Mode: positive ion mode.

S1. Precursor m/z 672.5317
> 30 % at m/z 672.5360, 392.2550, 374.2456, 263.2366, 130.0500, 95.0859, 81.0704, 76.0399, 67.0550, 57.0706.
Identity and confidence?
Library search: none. No confident formula. Small ions: 130.0500 C5H8NO3+, 95.0859 C7H11+, 81.0704 C6H9+, 76.0399 C2H6NO2+. Retention 954 s.

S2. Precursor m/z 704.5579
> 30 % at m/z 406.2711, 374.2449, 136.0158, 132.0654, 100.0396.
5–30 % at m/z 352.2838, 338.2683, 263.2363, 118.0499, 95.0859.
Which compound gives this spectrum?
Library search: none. No confident formula. Small ions: 132.0654 C5H10NO3+, 118.0499 C4H8NO3+, 100.0396 C4H6NO2+, 95.0859 C7H11+. Retention 965 s.

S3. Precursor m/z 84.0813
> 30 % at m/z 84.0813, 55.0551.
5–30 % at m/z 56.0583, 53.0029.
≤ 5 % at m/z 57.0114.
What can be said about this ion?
Ion formula probably C5H10N+. Retention 966 s.
Assigned peaks: 84.0813: C5H10N+ (precursor); 55.0551: C4H7+ (CH3N lost)

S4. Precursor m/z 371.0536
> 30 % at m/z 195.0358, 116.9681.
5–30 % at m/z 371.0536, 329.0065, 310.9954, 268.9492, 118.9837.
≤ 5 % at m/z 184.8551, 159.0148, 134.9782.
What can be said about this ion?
Reads as metal adduct ion. Retention 958 s.

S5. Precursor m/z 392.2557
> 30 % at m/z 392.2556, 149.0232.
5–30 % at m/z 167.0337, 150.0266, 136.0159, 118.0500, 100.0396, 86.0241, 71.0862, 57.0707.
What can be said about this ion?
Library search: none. Formula candidates: C19H39NO5P+ (75% of fragment height). If right, neutral C19H38NO5P, [M+H]+. If C19H39NO5P+: main product ions: 136.0159 C3H7NO3P+, 100.0396 C4H6NO2+, 86.0241 C3H4NO2+, 71.0862 C5H11+, 57.0707 C4H9+. Retention 962 s.

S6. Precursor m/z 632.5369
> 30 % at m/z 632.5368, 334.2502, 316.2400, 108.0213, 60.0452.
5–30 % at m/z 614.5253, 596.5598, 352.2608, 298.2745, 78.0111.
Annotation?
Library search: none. No confident formula. Retention 951 s.

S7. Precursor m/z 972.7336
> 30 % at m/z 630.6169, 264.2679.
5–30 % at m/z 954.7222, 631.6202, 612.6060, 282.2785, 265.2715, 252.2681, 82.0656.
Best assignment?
Composition C54H102NO13+; not identified further. Retention 949 s.

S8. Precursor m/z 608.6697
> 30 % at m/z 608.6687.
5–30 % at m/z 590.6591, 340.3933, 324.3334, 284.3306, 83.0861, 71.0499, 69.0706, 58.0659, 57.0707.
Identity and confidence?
Ion C41H86NO+, likely [M+H]+ of C41H85NO; structure open. Retention 964 s.
Assigned peaks: 608.6687: C41H86NO+ (precursor); 83.0861: C6H11+; 71.0499: C4H7O+; 69.0706: C5H9+; 58.0659: C3H8N+; 57.0707: C4H9+

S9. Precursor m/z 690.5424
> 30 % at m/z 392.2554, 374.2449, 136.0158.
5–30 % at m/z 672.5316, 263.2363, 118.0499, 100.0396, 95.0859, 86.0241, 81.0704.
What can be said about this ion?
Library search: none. No confident formula. Small ions: 118.0499 C4H8NO3+, 100.0396 C4H6NO2+, 95.0859 C7H11+, 86.0241 C3H4NO2+, 81.0704 C6H9+. Retention 949 s.

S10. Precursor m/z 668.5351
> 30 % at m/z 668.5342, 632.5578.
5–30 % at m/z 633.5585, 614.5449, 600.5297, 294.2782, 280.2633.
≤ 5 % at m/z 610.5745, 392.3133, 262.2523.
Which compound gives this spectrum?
Reads as inorganic or metal-containing ion. This scan alone may not settle the call. Retention 946 s.

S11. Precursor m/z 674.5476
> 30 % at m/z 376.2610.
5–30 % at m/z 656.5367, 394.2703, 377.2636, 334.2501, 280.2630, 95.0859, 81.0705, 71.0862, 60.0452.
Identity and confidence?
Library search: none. No confident formula. Small ions: 95.0859 C7H11+, 81.0705 C6H9+, 71.0862 C5H11+. Retention 951 s.

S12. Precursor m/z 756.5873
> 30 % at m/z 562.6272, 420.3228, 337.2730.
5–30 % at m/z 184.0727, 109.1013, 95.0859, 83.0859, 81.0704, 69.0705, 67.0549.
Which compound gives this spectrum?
Composition C43H83NO7P+; not identified further. Retention 957 s.

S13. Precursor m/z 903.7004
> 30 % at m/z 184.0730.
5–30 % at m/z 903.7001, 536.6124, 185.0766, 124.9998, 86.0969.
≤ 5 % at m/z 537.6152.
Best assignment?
Probably PC O-46:7, C54H96NO7P, as [M+H]+. What was isolated is the M+1 isotope of that ion. Retention 946 s.

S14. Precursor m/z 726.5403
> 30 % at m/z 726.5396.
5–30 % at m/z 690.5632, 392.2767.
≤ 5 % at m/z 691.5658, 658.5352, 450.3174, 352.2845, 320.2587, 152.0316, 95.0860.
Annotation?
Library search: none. No confident formula. Small ions: 95.0860 C7H11+. Retention 967 s.

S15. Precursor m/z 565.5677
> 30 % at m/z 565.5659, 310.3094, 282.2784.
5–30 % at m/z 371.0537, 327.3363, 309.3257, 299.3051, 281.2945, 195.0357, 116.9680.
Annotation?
Composition C36H73N2O2+; not identified further. Retention 947 s.

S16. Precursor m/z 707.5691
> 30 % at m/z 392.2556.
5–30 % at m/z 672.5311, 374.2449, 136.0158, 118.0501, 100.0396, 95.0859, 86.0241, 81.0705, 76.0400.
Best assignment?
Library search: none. No confident formula. Small ions: 118.0501 C4H8NO3+, 100.0396 C4H6NO2+, 95.0859 C7H11+, 86.0241 C3H4NO2+, 81.0705 C6H9+, 76.0400 C2H6NO2+. Retention 951 s.

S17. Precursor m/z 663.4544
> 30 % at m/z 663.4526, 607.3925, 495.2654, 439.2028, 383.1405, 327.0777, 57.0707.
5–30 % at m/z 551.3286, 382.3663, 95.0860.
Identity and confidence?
Ion formula probably C42H64O4P+. Retention 963 s.
Assigned peaks: 663.4526: C42H64O4P+ (precursor); 607.3925: C38H56O4P+ (C4H8 lost); 551.3286: C34H48O4P+; 495.2654: C30H40O4P+; 383.1405: C22H24O4P+; 95.0860: C7H11+; 57.0707: C4H9+
Candidates for C42H63O4P [M+H]+, with the chance of each: 20% Tris(2,4-di-tert-butylphenyl)phosphate, CC(C)(C)c1ccc(OP(=O)(Oc2ccc(C(C)(C)C)cc2C(C)(C)C)Oc2ccc(C(C)(C)C)cc2C(C)(C)C)c(C(C)(C)C)c1; 80% something else

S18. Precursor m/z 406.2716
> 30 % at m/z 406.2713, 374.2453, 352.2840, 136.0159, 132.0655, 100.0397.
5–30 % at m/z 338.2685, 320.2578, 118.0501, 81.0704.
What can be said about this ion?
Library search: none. Formula candidates: C20H41NO5P+ (80% of fragment height). Small ions: 132.0655 C5H10NO3+, 118.0501 C4H8NO3+, 100.0397 C4H6NO2+, 81.0704 C6H9+. Retention 967 s.

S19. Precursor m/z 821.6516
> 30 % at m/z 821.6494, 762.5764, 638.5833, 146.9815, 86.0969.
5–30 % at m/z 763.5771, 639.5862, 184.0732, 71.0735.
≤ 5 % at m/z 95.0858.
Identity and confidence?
Composition C46H91N2NaO6P+; not identified further. Likely class: Sphingolipids. Retention 947 s.
Assigned peaks: 821.6494: C46H91N2NaO6P+ (precursor); 146.9815: C2H5NaO4P+; 95.0858: C7H11+; 86.0969: C5H12N+

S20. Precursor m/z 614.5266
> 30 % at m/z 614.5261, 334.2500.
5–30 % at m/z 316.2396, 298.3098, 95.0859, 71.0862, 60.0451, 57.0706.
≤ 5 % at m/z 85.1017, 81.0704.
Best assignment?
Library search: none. No confident formula. Small ions: 95.0859 C7H11+, 85.1017 C6H13+, 81.0704 C6H9+, 71.0862 C5H11+. Retention 951 s.

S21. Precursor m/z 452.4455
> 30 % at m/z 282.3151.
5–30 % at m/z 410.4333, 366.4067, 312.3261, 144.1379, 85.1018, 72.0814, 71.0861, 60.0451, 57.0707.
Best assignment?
Ion formula probably C29H58NO2+. This scan alone may not settle the call. Retention 965 s.

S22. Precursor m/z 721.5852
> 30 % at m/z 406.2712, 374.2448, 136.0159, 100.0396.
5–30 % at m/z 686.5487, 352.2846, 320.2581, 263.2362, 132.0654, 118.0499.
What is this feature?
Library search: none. No confident formula. Precursor loses H2O + NH3 to 686.5487. Small ions: 132.0654 C5H10NO3+, 118.0499 C4H8NO3+, 100.0396 C4H6NO2+. Retention 967 s.

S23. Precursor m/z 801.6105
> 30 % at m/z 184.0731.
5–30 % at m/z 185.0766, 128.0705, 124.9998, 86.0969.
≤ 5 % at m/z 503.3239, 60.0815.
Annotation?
Ion formula probably C44H86N2O8P+. Another ion of the same compound would help confirm this. Retention 952 s.
Assigned peaks: 503.3239: C25H48N2O6P+; 184.0731: C5H15NO4P+; 128.0705: C6H10NO2+; 124.9998: C2H6O4P+; 86.0969: C5H12N+

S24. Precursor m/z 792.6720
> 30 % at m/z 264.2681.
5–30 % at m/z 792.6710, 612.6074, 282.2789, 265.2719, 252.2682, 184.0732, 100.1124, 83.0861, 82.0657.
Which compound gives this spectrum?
Composition C48H90NO7+; not identified further. Retention 964 s.

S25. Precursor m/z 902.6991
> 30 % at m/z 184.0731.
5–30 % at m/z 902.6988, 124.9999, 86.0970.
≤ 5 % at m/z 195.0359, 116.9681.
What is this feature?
Ion C54H97NO7P+, likely [M+H]+ of C54H96NO7P; structure open. Retention 964 s.
Assigned peaks: 902.6988: C54H97NO7P+ (precursor); 184.0731: C5H15NO4P+; 124.9999: C2H6O4P+; 86.0970: C5H12N+

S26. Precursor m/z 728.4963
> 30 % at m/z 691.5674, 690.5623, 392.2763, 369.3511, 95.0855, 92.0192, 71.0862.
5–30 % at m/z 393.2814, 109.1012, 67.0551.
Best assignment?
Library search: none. No confident formula. Small ions: 109.1012 C8H13+, 95.0855 C7H11+. Retention 963 s.

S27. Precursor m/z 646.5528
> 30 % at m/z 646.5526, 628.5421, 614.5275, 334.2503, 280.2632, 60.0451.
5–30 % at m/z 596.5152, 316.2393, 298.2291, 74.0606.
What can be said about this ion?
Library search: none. No confident formula. Precursor loses CH4O to 614.5275. Small ions: 74.0606 C3H8NO+. Retention 950 s.

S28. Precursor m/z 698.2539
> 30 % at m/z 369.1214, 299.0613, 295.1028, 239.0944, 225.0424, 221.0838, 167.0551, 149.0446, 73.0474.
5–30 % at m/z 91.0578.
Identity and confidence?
Reads as siloxane background ion. Retention 958 s.

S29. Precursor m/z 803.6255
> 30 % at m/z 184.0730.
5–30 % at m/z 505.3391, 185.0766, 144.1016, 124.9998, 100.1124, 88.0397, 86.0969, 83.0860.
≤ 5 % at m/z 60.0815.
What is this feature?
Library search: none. No confident formula. Small ions: 100.1124 C6H14N+, 88.0397 C3H6NO2+, 86.0969 C5H12N+, 83.0860 C6H11+. Retention 965 s.

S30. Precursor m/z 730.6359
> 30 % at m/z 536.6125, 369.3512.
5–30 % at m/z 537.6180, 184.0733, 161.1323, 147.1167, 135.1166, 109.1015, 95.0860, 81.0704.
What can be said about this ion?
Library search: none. No confident formula. Small ions: 147.1167 C11H15+, 135.1166 C10H15+, 109.1015 C8H13+, 95.0860 C7H11+, 81.0704 C6H9+. Retention 963 s.

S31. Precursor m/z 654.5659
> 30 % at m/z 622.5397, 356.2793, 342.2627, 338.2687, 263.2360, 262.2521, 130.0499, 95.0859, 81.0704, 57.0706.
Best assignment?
Ion formula probably C39H76NO6+. Retention 956 s.
Assigned peaks: 356.2793: C20H38NO4+; 338.2687: C20H36NO3+; 130.0499: C5H8NO3+; 95.0859: C7H11+; 81.0704: C6H9+; 57.0706: C4H9+

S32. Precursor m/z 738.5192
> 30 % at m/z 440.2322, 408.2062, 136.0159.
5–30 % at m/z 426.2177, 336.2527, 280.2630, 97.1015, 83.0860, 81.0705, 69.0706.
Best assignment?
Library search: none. No confident formula. Small ions: 97.1015 C7H13+, 83.0860 C6H11+, 81.0705 C6H9+. Retention 965 s.

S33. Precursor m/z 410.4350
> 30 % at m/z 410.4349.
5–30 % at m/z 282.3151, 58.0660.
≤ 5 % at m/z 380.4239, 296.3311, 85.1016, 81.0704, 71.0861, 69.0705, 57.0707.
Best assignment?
Composition C27H56NO+; not identified further. Retention 955 s.
Assigned peaks: 410.4349: C27H56NO+ (precursor); 296.3311: C20H42N+; 85.1016: C6H13+; 81.0704: C6H9+; 71.0861: C5H11+; 69.0705: C5H9+; 58.0660: C3H8N+; 57.0707: C4H9+

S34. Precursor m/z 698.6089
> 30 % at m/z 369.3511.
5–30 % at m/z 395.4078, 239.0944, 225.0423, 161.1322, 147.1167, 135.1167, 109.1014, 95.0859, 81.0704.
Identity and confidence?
Ion C45H80NO4+, likely [M+NH4]+ of C45H76O4; structure open. Retention 966 s.

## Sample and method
Organism: Homo sapiens
Mass spectrometer: Q-Exactive MS
Study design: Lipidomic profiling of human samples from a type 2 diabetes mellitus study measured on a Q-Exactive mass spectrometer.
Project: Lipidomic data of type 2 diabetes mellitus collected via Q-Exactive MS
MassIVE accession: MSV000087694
